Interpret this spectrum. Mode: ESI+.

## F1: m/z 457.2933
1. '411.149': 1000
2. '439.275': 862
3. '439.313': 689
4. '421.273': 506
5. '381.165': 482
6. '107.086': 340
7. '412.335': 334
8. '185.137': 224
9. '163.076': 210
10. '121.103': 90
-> Precursor loses 2 H2O to 421.273. Low-mass fragments fit 107.086 C8H11+. tR 394 s.

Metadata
Source given for the study: unidentified soil organisms
Acquired on: TripleTOF 5600
Material: soil
Method: positive mode, TripleTOF 5600
Title: Nitrogen deposition soil samples
